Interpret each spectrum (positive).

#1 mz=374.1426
72.081:6[C4H10N+] 84.081:21[C5H10N+] 112.112:69[C7H14N+] 113.115:9 129.102:2 129.139:35 130.123:3 130.142:4 138.055:2 166.084:63[C7H13NNaO2+] 203.223:2 210.185:8 212.089:100[C8H15NNaO4+] 228.196:16 229.199:3 299.269:10 300.272:3 374.143:92[C14H25NNaO9+ (precursor)]
Annotation: Tentative composition C14H25NNaO9+. Estimated probability 0.60. RT = 7.3 min

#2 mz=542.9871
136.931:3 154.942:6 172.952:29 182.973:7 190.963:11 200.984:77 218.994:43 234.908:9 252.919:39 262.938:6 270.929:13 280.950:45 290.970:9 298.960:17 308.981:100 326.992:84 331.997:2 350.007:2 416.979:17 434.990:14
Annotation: Reads as inorganic or metal-containing ion. Estimated probability 0.80. RT = 7.3 min

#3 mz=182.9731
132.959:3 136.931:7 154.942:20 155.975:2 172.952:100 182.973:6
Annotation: Reads as inorganic or metal-containing ion. Estimated probability 0.80. RT = 7.3 min

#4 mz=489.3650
70.066:9[C4H8N+] 72.081:9[C4H10N+] 84.081:74[C5H10N+] 98.096:45[C6H12N+] 110.097:7[C7H12N+] 112.112:100[C7H14N+] 125.096:22[C8H13O+] 129.139:41[C7H17N2+] 182.154:84[C11H20NO+] 185.129:8[C9H17N2O2+] 203.139:8[C9H19N2O3+] 208.170:9[C13H22NO+] 251.212:22[C15H27N2O+] 253.227:19[C15H29N2O+] 296.269:17[C17H34N3O+] 327.312:18[C18H39N4O+] 344.206:5[C17H30NO6+] 351.311:6[C20H39N4O+] 435.335:6[C24H43N4O3+ (loss of 3 H2O)] 453.344:14[C24H45N4O4+ (loss of 2 H2O)] 471.354:16[C24H47N4O5+ (loss of H2O)] 489.365:100[C24H49N4O6+ (precursor)]
Annotation: Ion C24H49N4O6+, likely [M+H]+ of C24H48N4O6; structure open. Estimated probability 0.86. RT = 7.3 min

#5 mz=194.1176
84.081:5[C5H10N+] 107.049:11[C7H7O+ (loss of C4H9NO)] 135.044:97[C8H7O2+ (loss of C3H9N)] 170.914:6 188.925:28 194.118:100[C11H16NO2+ (precursor)]
Annotation: [M]+ of C11H16NO2; a weak lead is (4-carboxyphenyl)methyl-trimethylazanium, C[N+](C)(C)Cc1ccc(C(=O)O)cc1 or something close to it. Estimated probability 0.51. RT = 7.3 min.
Possible structures for C11H16NO2 [M]+ (probability): (4-carboxyphenyl)methyl-trimethylazanium, C[N+](C)(C)Cc1ccc(C(=O)O)cc1 38%; (3-carboxyphenyl)methyl-trimethylazanium, C[N+](C)(C)Cc1cccc(C(=O)O)c1 3%; none of these 59%

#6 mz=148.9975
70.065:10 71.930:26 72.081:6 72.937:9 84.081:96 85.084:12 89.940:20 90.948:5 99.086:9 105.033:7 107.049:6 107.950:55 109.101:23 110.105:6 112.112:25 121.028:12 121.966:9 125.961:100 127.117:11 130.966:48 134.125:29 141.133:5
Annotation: Reads as inorganic or metal-containing ion. Estimated probability 0.80. RT = 7.4 min

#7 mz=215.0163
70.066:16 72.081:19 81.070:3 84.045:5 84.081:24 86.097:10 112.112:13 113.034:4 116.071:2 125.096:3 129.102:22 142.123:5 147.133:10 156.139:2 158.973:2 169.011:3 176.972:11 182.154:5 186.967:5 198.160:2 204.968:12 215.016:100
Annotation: Reads as inorganic or metal-containing ion. A better scan would help confirm this. Estimated probability 0.78. RT = 7.4 min

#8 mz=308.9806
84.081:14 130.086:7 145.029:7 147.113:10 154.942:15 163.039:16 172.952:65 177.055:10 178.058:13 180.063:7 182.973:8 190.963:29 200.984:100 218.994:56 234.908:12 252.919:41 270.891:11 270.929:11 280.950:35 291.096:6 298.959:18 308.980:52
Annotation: Reads as inorganic or metal-containing ion. Estimated probability 0.80. RT = 7.4 min

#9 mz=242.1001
72.081:3[C4H10N+] 79.054:5[C6H7+] 80.050:9[C5H6N+] 81.070:4[C6H9+] 83.049:9[C5H7O+] 84.081:4[C5H10N+] 86.097:2[C5H12N+] 98.060:3[C5H8NO+] 112.037:9[C3H7NNaO2+] 124.076:25[C7H10NO+] 125.060:13[C7H9O2+] 142.086:22[C7H12NO2+] 153.052:7[C6H10NaO3+ (loss of C3H7NO2)] 170.154:2 172.952:3 190.925:7 200.984:11 213.941:10 218.995:5 224.090:9[C9H15NNaO4+ (loss of H2O)] 224.127:4 242.100:100[C9H17NNaO5+ (precursor)]
Annotation: Likely pantothenic acid, CC(C)(CO)C(O)C(=O)NCCC(=O)O (C9H17NO5, [M+Na]+). Another ion of the same compound would help confirm this. Estimated probability 0.81. RT = 7.4 min

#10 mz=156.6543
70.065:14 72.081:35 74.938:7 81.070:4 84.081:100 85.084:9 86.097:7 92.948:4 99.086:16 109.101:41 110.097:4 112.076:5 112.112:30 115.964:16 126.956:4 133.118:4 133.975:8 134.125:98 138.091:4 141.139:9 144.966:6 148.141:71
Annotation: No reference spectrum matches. No confident formula. RT = 7.4 min

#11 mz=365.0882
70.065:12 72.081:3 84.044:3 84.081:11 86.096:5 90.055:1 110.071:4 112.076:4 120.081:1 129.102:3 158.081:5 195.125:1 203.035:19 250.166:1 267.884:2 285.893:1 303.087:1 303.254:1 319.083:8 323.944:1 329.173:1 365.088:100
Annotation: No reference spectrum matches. Formula candidates: C18H13N4O5+ (score 0.59, explains 84%). If right, neutral C18H12N4O5, [M+H]+. Under C18H13N4O5+: main product ions: 319.083 C17H11N4O3+, 303.087 C17H11N4O2+, 84.044 C4H6NO+. Precursor loses CH2O2 to 319.083, C6H10O5 to 203.035. RT = 7.4 min

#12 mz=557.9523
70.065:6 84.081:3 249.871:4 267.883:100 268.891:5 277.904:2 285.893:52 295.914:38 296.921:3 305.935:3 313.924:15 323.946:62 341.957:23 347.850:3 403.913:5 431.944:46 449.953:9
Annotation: Reads as inorganic or metal-containing ion. Estimated probability 0.80. RT = 7.4 min

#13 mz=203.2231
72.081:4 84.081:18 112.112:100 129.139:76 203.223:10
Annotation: Best structure, with high confidence: Spermine, NCCCNCCCCNCCCN (C10H26N4, [M+H]+). Much of the strong signal is not assigned to this ion. RT = 7.4 min

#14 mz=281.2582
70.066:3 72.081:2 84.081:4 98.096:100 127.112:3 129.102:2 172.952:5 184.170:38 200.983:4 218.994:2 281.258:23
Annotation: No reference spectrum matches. Formula candidates: C17H33N2O+ (score 0.71, explains 73%). Under C17H33N2O+: fragments: 184.170 C11H22NO+, 98.096 C6H12N+, 84.081 C5H10N+. RT = 7.5 min

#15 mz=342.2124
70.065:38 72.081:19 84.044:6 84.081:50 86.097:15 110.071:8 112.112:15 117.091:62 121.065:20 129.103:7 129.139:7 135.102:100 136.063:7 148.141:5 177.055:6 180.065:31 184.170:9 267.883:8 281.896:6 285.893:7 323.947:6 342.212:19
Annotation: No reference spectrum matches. Formula candidates: C14H32NO8+ (score 0.51, explains 75%). Under C14H32NO8+: main product ions: 184.170 C11H22NO+, 180.065 C9H10NO3+, 177.055 C10H9O3+, 135.102 C6H15O3+, 121.065 C8H9O+, 117.091 C6H13O2+. RT = 7.5 min

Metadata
Species: Solanum lycopersicum
Acquired on: Q Exactive
Study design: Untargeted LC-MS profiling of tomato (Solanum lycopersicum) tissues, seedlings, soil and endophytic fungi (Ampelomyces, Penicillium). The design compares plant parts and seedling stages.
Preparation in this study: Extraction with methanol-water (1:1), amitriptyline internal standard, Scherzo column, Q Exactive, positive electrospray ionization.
Sample metadata: material: Seedling; extract: methanol-water (1:1); time: 24h; method: Scherzo column, positive ESI, Q Exactive
Project: Tomato Endophyte Positive Mode
Keywords: Tomato, Endophyte
